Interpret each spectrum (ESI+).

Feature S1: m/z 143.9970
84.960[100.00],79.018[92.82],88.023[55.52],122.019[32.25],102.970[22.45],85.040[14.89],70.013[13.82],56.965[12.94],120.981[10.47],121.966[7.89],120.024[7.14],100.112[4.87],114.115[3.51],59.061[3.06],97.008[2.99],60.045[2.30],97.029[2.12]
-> Not annotated. Eluted at 75 s.

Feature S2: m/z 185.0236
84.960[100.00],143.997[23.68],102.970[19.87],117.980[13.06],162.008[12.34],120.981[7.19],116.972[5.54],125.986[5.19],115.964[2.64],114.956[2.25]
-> Likely calcium adduct ion: CaC5H9N2O3+. (p = 0.93). Eluted at 74 s.

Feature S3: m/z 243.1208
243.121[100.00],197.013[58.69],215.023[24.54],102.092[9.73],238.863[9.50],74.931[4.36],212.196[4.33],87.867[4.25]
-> The ion is C10H20NaO5+. This ion alone may not settle the call. Eluted at 71 s.

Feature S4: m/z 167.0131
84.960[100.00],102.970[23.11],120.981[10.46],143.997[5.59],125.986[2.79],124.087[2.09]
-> Likely inorganic or metal-containing ion. (p = 0.80). Eluted at 73 s.

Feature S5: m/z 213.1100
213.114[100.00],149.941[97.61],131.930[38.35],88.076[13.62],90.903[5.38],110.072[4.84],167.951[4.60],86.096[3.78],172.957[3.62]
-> Likely inorganic or metal-containing ion. (p = 0.80). Eluted at 67 s.

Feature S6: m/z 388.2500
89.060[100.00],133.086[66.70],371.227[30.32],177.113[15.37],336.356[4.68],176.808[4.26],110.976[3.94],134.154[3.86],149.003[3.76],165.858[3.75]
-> Formula candidates: C20H38NO4S+ (75% of fragment height). Eluted at 62 s.

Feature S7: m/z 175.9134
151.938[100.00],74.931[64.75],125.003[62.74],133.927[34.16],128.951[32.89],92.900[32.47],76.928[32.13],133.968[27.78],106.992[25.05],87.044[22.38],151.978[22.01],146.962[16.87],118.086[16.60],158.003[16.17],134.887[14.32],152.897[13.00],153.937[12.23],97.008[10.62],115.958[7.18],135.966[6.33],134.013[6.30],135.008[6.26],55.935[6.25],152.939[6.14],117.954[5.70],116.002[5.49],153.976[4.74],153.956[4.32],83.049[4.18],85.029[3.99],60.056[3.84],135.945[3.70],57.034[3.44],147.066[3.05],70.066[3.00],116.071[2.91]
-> Likely inorganic or metal-containing ion. (p = 0.80). Eluted at 67 s.

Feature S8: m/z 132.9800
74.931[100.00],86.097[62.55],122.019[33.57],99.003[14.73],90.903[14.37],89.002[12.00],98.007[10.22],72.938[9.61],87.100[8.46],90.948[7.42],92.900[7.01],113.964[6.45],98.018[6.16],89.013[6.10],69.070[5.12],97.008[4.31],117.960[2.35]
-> No annotation. Eluted at 72 s.

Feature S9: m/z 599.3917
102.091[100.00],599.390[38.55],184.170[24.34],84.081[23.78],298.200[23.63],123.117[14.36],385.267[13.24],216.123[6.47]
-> No confident match or formula. Eluted at 69 s.

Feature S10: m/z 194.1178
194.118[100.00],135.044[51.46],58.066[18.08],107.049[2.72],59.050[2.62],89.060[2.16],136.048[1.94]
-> Tentatively (4-carboxyphenyl)methyl-trimethylazanium, C[N+](C)(C)Cc1ccc(C(=O)O)cc1 (C11H16NO2, [M]+). (p = 0.58). Eluted at 60 s.
Peaks: 58.066 = C3H8N+ loss of C8H8O2; 59.050 = C3H7O+ loss of C8H9NO; 107.049 = C7H7O+ loss of C4H9NO; 135.044 = C8H7O2+ loss of C3H9N; 194.118 = C11H16NO2+ precursor
Possible structures for C11H16NO2 [M]+ (probability): (4-carboxyphenyl)methyl-trimethylazanium, C[N+](C)(C)Cc1ccc(C(=O)O)cc1 0.58; (3-carboxyphenyl)methyl-trimethylazanium, C[N+](C)(C)Cc1cccc(C(=O)O)c1 0.06; not listed 0.36

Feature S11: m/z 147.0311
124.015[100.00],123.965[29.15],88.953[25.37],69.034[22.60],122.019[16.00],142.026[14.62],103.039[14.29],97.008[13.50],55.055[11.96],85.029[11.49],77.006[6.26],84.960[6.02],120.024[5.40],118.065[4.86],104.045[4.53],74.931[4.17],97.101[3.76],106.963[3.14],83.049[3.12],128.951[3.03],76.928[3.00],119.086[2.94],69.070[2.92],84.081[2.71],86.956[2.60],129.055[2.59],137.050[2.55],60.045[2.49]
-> No confident match or formula. Eluted at 59 s.

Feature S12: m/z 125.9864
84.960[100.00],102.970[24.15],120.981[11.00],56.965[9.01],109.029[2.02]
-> Likely calcium adduct ion: CaC3H4NO2+. (p = 0.65). Eluted at 75 s.

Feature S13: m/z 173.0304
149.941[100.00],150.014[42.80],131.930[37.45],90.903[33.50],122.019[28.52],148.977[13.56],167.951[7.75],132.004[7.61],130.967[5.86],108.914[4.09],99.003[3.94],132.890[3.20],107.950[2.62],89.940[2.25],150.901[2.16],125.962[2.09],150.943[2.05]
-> Likely inorganic or metal-containing ion. A better scan would help confirm this. (p = 0.77). Eluted at 66 s.

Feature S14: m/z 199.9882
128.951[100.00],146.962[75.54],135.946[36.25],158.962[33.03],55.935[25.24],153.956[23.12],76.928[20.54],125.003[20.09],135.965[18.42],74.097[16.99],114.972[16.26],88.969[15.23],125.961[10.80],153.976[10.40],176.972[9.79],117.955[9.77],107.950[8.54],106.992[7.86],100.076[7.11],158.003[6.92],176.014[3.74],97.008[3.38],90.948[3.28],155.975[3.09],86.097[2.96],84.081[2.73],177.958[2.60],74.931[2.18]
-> Likely inorganic or metal-containing ion. (p = 0.80). Eluted at 59 s.

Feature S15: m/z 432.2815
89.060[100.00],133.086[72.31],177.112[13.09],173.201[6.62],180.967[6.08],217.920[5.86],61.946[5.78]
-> Likely Nonaethylene glycol, OCCOCCOCCOCCOCCOCCOCCOCCOCCO (C18H38O10, [M+NH4]+). Class: Organooxygen compounds. (p = 0.85). Eluted at 65 s.
Peaks: 89.060 = C4H9O2+; 133.086 = C6H13O3+; 177.112 = C8H17O4+
Possible structures for C18H38O10 [M+NH4]+ (probability): Nonaethylene glycol, OCCOCCOCCOCCOCCOCCOCCOCCOCCO 0.85; not listed 0.15

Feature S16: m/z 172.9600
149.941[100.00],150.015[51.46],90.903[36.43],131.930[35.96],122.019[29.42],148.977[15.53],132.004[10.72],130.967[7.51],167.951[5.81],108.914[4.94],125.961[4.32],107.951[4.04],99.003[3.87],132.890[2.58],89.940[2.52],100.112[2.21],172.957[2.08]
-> Likely inorganic or metal-containing ion. (p = 0.80). Eluted at 68 s.

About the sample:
MS platform: Q Exactive
Run type: blank
Method: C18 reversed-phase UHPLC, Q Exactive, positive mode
Project: EMP 500 Metabolomics
